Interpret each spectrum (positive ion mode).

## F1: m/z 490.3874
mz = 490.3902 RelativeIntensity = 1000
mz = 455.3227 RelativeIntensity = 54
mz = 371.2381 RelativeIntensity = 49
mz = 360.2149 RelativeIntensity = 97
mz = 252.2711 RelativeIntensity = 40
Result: Ion formula probably C30H52NO4+. Retention 575 s.

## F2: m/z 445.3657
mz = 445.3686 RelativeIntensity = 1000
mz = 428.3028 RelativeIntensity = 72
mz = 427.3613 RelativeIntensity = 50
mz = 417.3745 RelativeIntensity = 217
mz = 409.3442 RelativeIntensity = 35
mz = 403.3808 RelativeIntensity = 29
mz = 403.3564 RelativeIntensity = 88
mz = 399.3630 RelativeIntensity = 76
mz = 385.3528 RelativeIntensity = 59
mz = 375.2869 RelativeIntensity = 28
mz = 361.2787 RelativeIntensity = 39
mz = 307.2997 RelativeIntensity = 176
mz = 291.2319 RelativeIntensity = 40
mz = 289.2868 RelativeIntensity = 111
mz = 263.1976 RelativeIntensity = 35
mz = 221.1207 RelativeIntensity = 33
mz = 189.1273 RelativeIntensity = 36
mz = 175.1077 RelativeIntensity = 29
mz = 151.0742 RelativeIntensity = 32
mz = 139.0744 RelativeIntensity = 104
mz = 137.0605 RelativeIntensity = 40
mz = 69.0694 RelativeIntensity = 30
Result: Ion formula probably C29H49O3+. Estimated probability 0.79. Retention 397 s.
Assigned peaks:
- 445.3686: C29H49O3+ (precursor)
- 417.3745: C28H49O2+ (CO lost)
- 403.3564: C27H47O2+ (C2H2O lost)
- 399.3630: C28H47O+ (CH2O2 lost)
- 307.2997: C21H39O+
- 291.2319: C19H31O2+
- 189.1273: C13H17O+
- 137.0605: C8H9O2+
- 69.0694: C5H9+

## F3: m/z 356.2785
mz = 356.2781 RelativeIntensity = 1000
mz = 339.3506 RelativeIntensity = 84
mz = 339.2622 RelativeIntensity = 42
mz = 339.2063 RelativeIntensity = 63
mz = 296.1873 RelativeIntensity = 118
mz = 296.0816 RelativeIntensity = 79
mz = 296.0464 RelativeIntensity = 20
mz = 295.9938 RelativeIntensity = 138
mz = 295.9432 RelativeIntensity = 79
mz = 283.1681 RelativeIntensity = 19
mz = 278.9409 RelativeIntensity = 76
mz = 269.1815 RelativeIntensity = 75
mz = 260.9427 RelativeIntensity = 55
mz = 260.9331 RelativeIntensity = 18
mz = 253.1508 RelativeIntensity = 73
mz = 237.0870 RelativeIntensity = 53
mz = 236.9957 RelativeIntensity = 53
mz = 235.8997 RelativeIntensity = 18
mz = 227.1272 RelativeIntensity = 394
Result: Ion formula probably C20H38NO4+. Retention 819 s.

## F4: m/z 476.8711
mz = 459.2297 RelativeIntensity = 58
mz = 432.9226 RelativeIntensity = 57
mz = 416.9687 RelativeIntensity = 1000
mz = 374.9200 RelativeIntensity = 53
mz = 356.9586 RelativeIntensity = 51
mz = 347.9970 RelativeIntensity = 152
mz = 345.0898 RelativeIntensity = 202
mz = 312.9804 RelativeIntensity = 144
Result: Reads as inorganic or metal-containing ion. Estimated probability 0.65. Retention 986 s.

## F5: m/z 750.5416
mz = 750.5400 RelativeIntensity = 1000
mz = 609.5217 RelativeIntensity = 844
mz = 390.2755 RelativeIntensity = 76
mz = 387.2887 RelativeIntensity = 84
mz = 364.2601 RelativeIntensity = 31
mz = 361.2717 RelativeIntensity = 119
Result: Composition C43H77NO7P+; not identified further. Retention 398 s.

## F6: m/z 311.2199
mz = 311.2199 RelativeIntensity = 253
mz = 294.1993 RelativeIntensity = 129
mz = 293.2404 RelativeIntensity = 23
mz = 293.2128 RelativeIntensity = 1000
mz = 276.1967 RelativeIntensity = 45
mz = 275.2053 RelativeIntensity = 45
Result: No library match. Candidate ion formulas, none certain: C18H31O4+, score 0.90. Top candidate: [M+H]+ of C18H30O4. Retention 523 s.

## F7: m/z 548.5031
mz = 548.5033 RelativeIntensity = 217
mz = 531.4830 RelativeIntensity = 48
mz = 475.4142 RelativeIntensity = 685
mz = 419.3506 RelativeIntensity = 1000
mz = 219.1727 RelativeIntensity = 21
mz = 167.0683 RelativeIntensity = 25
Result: [M+NH4]+ of C35H62O3; probably Irganox 1076, CCCCCCCCCCCCCCCCCCOC(=O)CCc1cc(C(C)(C)C)c(O)c(C(C)(C)C)c1 or a near isomer. Estimated probability 0.75. Retention 491 s.
Chance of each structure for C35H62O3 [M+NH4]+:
- Irganox 1076, CCCCCCCCCCCCCCCCCCOC(=O)CCc1cc(C(C)(C)C)c(O)c(C(C)(C)C)c1 (0.75)
- octadecyl 3-(2,3-ditert-butyl-4-hydroxyphenyl)propanoate, CCCCCCCCCCCCCCCCCCOC(=O)CCc1ccc(O)c(C(C)(C)C)c1C(C)(C)C (0.03)
- something else (0.22)
Assigned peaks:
- 548.5033: C35H66NO3+ (precursor)
- 475.4142: C31H55O3+ (C4H11N lost)
- 419.3506: C27H47O3+

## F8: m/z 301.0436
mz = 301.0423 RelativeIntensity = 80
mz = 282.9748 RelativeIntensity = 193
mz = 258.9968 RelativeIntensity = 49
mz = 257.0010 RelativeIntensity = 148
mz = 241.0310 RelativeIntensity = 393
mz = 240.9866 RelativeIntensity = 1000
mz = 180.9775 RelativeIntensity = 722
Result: Reads as inorganic or metal-containing ion. Estimated probability 0.80. Retention 1102 s.

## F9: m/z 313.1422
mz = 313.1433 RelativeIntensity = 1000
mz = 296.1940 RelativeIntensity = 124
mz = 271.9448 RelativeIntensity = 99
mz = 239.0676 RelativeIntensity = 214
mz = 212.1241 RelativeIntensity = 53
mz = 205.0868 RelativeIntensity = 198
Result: Ion formula probably C19H21O4+. Retention 1090 s.

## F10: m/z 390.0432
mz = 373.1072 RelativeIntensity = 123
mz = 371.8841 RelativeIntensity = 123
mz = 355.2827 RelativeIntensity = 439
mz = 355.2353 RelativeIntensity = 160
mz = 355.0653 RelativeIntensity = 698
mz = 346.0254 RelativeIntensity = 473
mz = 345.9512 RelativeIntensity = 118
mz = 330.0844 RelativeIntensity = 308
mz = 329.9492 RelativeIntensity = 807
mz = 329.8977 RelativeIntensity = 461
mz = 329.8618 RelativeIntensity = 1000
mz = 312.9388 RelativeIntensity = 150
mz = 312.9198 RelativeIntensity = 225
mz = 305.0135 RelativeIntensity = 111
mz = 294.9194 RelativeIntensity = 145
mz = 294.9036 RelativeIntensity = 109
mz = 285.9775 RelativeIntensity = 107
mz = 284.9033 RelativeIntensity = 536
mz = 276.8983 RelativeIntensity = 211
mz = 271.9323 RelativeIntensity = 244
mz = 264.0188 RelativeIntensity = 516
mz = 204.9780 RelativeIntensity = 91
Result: Reads as inorganic or metal-containing ion. Estimated probability 0.65. Retention 839 s.

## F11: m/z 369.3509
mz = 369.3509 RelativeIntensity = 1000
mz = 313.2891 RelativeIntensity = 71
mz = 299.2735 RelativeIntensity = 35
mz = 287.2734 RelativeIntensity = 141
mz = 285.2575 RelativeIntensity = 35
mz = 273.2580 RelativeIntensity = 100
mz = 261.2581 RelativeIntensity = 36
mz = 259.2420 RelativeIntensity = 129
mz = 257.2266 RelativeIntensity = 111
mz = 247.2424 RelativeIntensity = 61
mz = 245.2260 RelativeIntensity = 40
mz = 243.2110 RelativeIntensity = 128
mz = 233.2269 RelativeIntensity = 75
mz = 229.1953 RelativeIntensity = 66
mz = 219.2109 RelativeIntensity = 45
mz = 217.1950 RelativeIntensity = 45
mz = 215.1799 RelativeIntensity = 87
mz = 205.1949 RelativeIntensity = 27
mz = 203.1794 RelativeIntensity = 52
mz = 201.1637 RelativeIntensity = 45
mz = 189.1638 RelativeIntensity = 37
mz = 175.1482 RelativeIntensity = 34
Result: [M+H-H2O]+ of C27H46O; a weak lead is Cholesterol, CC(C)CCCC(C)C1CCC2C3CC=C4CC(O)CCC4(C)C3CCC12C or something close to it. Estimated probability 0.56. Retention 655 s.
Chance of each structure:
- 5beta-Cholestane-3alpha,12alpha-diol, CC(C)CCCC(C)C1CCC2C3CCC4CC(O)CCC4(C)C3CC(O)C12C as [M+H-2H2O]+ (0.09)
- Cholesterol, CC(C)CCCC(C)C1CCC2C3CC=C4CC(O)CCC4(C)C3CCC12C as [M+H-H2O]+ (0.09)
- CCCCCCC(C)C1CCC2C3CC=C4CC(O)CCC4(C)C3CCC12C as [M+H-H2O]+ (0.05)
- 5beta-cholestane-3alpha,7alpha-diol, CC(C)CCCC(C)C1CCC2C3C(O)CC4CC(O)CCC4(C)C3CCC12C as [M+H-2H2O]+ (0.04)
- something else (0.73)
Assigned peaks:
- 369.3509: C27H45+ (precursor)
- 313.2891: C23H37+ (C4H8 lost)
- 299.2735: C22H35+ (C5H10 lost)
- 287.2734: C21H35+ (C6H10 lost)
- 285.2575: C21H33+ (C6H12 lost)
- 273.2580: C20H33+ (C7H12 lost)
- 261.2581: C19H33+
- 259.2420: C19H31+
- 257.2266: C19H29+
- 247.2424: C18H31+
- 245.2260: C18H29+
- 243.2110: C18H27+
- 233.2269: C17H29+
- 229.1953: C17H25+
- 219.2109: C16H27+
- 217.1950: C16H25+
- 215.1799: C16H23+
- 205.1949: C15H25+
- 203.1794: C15H23+
- 201.1637: C15H21+
- 189.1638: C14H21+
- 175.1482: C13H19+

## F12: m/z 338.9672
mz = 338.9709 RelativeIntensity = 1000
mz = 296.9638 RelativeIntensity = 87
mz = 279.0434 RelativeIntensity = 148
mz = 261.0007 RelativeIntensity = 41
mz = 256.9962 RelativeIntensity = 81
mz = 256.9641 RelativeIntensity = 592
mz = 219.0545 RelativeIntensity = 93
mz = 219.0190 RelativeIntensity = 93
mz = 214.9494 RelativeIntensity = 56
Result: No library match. No formula scored well. Retention 1097 s.

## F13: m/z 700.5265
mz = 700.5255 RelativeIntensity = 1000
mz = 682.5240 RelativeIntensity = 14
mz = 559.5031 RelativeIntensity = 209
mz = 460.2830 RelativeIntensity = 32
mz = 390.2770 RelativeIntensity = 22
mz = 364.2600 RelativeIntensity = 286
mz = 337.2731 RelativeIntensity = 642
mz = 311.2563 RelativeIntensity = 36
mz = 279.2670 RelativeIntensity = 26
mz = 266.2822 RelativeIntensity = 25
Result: A weak lead: PE O-34:3, C39H74NO7P, [M+H]+. Estimated probability 0.58. Retention 400 s.
Assigned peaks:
- 700.5255: C39H75NO7P+ (precursor)
- 460.2830: C23H43NO6P+
- 364.2600: C18H39NO4P+
- 337.2731: C21H37O3+

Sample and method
Sample metadata: run type: pooled QC
Data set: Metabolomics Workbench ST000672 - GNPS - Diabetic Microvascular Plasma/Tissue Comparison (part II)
